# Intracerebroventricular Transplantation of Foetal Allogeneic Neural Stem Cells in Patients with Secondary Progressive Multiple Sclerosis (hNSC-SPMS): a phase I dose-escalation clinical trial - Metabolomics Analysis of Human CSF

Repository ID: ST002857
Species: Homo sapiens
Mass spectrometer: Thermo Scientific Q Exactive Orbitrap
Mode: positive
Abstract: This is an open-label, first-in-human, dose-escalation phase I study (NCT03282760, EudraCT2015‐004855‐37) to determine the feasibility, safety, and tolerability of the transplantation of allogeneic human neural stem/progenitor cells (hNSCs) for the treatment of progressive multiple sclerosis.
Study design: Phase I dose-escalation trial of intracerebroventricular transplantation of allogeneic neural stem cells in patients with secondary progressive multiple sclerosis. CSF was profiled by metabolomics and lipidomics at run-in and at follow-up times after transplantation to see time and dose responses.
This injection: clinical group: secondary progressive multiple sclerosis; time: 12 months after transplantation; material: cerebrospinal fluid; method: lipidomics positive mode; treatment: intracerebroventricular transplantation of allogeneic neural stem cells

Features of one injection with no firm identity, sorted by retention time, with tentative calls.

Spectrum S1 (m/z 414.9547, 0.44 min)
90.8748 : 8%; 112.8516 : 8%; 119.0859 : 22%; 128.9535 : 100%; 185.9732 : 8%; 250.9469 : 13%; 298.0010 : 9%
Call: Reads as inorganic or metal-containing ion. (p = 0.80) The spectrum may be mixed.

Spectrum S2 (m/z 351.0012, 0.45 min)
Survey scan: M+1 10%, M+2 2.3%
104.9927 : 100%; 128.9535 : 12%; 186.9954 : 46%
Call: Reads as salt cluster ion (C8H12O8Na5+). (p = 0.97)

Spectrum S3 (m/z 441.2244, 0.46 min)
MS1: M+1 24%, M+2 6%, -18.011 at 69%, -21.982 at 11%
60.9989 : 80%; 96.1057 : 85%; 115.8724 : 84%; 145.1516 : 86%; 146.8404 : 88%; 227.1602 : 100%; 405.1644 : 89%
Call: Ion formula probably C24H34NaO6+. This scan alone may not settle the call. Much of the strong signal is not assigned to this ion.

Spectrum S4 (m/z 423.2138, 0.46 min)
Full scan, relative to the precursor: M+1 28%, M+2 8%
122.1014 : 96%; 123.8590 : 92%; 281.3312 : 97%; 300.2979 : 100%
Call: Ion formula probably C24H32NaO5+. This ion alone may not settle the call. Much of the strong signal is not assigned to this ion.

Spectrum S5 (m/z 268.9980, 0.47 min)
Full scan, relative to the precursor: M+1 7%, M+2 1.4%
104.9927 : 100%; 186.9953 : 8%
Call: Reads as salt cluster ion (C6H9O6Na4+). (p = 0.97)

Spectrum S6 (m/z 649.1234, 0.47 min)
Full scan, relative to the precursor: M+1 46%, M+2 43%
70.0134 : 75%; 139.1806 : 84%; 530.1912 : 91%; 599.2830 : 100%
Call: Reads as inorganic or metal-containing ion. This scan alone may not settle the call. (p = 0.78)

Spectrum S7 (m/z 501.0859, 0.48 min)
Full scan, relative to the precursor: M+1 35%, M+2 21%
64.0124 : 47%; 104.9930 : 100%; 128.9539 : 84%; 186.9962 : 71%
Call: Ion formula probably C23H21F3KN2O3S+. This ion alone may not settle the call.

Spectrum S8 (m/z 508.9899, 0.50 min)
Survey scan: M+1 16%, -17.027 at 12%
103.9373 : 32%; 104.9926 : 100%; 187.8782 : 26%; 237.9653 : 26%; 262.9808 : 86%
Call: Reads as inorganic or metal-containing ion. (p = 0.65)

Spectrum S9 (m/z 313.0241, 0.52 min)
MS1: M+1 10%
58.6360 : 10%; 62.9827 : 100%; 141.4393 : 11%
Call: Reads as inorganic or metal-containing ion. This scan alone may not settle the call. (p = 0.78)

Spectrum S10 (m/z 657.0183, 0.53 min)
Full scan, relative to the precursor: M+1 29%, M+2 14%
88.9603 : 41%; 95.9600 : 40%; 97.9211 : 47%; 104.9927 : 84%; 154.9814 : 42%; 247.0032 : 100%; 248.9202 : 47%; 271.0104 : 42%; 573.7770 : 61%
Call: Reads as inorganic or metal-containing ion. (p = 0.65)

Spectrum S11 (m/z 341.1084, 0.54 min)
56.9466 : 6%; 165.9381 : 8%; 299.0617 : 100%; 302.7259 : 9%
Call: Ion formula probably C12H21O11+. (p = 0.60).
Peaks: 299.0617 = C9H15O11+

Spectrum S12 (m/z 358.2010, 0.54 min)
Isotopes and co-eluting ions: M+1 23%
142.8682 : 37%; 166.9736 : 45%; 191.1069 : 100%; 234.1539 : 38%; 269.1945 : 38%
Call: The ion is C21H28NO4+. Much of the strong signal is not assigned to this ion.

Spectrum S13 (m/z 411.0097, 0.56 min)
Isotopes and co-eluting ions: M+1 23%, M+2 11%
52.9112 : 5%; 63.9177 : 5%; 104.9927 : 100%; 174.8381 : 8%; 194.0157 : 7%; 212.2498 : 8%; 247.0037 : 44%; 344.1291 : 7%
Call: Ranked ion formulas (unconfirmed): C10H13N4O10P2+ 0.31. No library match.

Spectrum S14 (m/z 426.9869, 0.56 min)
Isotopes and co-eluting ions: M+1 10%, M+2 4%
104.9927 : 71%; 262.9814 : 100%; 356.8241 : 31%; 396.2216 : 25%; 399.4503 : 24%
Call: Reads as inorganic or metal-containing ion. This scan alone may not settle the call. (p = 0.78)

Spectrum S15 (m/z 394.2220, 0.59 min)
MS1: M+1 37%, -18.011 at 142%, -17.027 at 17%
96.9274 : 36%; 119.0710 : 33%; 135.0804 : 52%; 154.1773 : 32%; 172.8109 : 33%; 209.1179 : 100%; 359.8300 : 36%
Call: Likely Bisphenol A bis(2,3-dihydroxypropyl) ether, CC(C)(c1ccc(OCC(O)CO)cc1)c1ccc(OCC(O)CO)cc1 (C21H28O6, [M+NH4]+). Likely class: Benzene and substituted derivatives. (p = 0.85).
Chance of each structure for C21H28O6 [M+NH4]+: Bisphenol A bis(2,3-dihydroxypropyl) ether, CC(C)(c1ccc(OCC(O)CO)cc1)c1ccc(OCC(O)CO)cc1 85%; none of these 15%
Peaks: 209.1179 = C12H17O3+ (piece *C(C)(C)c1ccc(OCC(O)CO)cc1); 135.0804 = C9H11O+; 119.0710 = C5H11O3+

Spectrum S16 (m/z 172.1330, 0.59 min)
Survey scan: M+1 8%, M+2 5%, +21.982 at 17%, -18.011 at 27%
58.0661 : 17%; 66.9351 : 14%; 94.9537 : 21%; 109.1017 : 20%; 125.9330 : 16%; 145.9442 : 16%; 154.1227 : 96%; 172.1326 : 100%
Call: Tentatively gabapentin, NCC1(CC(=O)O)CCCCC1 (C9H17NO2, [M+H]+). (p = 0.52).
Chance of each structure for C9H17NO2 [M+H]+: gabapentin, NCC1(CC(=O)O)CCCCC1 52%; none of these 48%
Peaks: 172.1326 = C9H18NO2+ (precursor); 154.1227 = C9H16NO+; 109.1017 = C8H13+; 58.0661 = C3H8N+
